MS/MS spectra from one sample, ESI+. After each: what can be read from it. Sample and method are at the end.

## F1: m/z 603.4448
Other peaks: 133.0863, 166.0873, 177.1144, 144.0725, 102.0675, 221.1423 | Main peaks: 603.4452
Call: Tentative composition C31H64NaO9+. This scan alone may not settle the call. It comes off at 598 s.

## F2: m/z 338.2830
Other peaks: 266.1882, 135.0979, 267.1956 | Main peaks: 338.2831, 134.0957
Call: Likely CC(C)(C)CC(C)(C)c1ccc(Nc2ccc(C(C)(C)C)cc2)cc1 (C24H35N, [M+H]+). It comes off at 659 s.
Peak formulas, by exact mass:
- 338.2831: C24H36N+ precursor
- 266.1882: C19H24N+ loss of C5H12
- 134.0957: C9H12N+
Chance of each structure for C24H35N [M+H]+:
- CC(C)(C)CC(C)(C)c1ccc(Nc2ccc(C(C)(C)C)cc2)cc1, p=75%
- none of these, p=25%

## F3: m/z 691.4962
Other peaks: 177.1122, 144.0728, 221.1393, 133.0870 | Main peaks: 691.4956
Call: Ion C35H72NaO11+, likely [M+Na]+ of C35H72O11; structure open. This ion alone may not settle the call. It comes off at 592 s.
Peak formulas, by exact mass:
- 691.4956: C35H72NaO11+ precursor
- 221.1393: C10H21O5+
- 177.1122: C8H17O4+
- 133.0870: C6H13O3+

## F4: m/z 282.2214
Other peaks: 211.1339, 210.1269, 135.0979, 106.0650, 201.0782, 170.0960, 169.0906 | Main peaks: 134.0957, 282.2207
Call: Tentatively N-phenyl-4-(2,4,4-trimethylpentan-2-yl)aniline, CC(C)(C)CC(C)(C)c1ccc(Nc2ccccc2)cc1 (C20H27N, [M+H]+). It comes off at 598 s.
Peak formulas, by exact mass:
- 282.2207: C20H28N+ precursor
- 210.1269: C15H16N+ loss of C5H12
- 134.0957: C9H12N+ loss of C11H16
Chance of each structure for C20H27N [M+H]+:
- N-phenyl-4-(2,4,4-trimethylpentan-2-yl)aniline, CC(C)(C)CC(C)(C)c1ccc(Nc2ccccc2)cc1, p=58%
- DBDPA, CC(C)(C)c1ccc(Nc2ccc(C(C)(C)C)cc2)cc1, p=10%
- 4-(2-methylheptan-2-yl)-N-phenylaniline, CCCCCC(C)(C)c1ccc(Nc2ccccc2)cc1, p=6%
- none of these, p=26%

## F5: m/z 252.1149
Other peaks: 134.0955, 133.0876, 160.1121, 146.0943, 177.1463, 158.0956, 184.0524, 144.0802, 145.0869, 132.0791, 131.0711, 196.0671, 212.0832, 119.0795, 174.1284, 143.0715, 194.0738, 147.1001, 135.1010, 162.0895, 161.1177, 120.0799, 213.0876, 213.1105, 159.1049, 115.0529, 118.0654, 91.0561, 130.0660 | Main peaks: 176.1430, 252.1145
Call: Tentative formulas, best first: C14H19ClNO+ (score 0.32, explains 78%). Low-mass fragments fit 119.0795 C4H11N2O2+. It comes off at 854 s.

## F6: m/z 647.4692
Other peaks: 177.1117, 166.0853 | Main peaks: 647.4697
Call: Ion C33H68NaO10+, likely [M+Na]+ of C33H68O10; structure open. This scan alone may not settle the call. It comes off at 595 s.
Peak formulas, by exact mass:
- 647.4697: C33H68NaO10+ precursor
- 177.1117: C8H17O4+
Chance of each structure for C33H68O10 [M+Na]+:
- CCCCCCCCCCCCCCCOCCOCCOCCOCCOCCOCCOCCOCCOCCO, p=17%
- CCCCCCCCCCCCOCC(C)OCC(C)OCC(C)OCCOCCOCCOCCOCCOCCO, p=7%
- CCCCCCCCCCCCCOCCOCCOCCOCCOCCOCCOCCOCCOCCOCC, p=6%
- none of these, p=70%

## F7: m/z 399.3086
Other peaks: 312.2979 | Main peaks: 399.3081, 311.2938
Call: Tentatively 2-[2-[2-(2-tridecan-7-yloxyethoxy)ethoxy]ethoxy]ethanol, CCCCCCC(CCCCCC)OCCOCCOCCOCCO or a related isomer (C21H44O5, [M+Na]+). Likely class: Organooxygen compounds. This ion alone may not settle the call. It comes off at 549 s.
Peak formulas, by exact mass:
- 399.3081: C21H44NaO5+ precursor
- 311.2938: C20H39O2+ loss of CH5NaO3

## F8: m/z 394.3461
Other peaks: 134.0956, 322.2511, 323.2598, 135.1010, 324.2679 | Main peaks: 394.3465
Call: Likely DODPA, CC(C)(C)CC(C)(C)c1ccc(Nc2ccc(C(C)(C)CC(C)(C)C)cc2)cc1 (C28H43N, [M+H]+). It comes off at 719 s.
Peak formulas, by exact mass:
- 394.3465: C28H44N+ precursor
- 324.2679: C23H34N+ loss of C5H10
- 322.2511: C23H32N+ loss of C5H12
- 134.0956: C9H12N+
Chance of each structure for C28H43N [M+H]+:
- DODPA, CC(C)(C)CC(C)(C)c1ccc(Nc2ccc(C(C)(C)CC(C)(C)C)cc2)cc1, p=71%
- CCCCCC(C)(C)c1ccc(Nc2ccc(C(C)(C)CCCCC)cc2)cc1, p=12%
- CCC(C)(C)C(C)(C)c1ccc(Nc2ccc(C(C)(C)C(C)(C)CC)cc2)cc1, p=4%
- none of these, p=13%

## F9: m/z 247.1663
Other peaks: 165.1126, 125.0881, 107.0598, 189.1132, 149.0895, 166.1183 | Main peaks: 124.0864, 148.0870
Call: Tentative composition C12H19N6+. It comes off at 854 s.
Peak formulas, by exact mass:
- 189.1132: C10H13N4+ loss of C2H6N2
- 165.1126: C8H13N4+ loss of C4H6N2
- 148.0870: C8H10N3+ loss of C4H9N3
- 124.0864: C6H10N3+ loss of C6H9N3
- 107.0598: C6H7N2+ loss of C6H12N4

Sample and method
Organism listed for the study: Homo sapiens
Acquired on: maXis
Health: no asthma
Material: child mattress dust
Title: Mattress Dust
MassIVE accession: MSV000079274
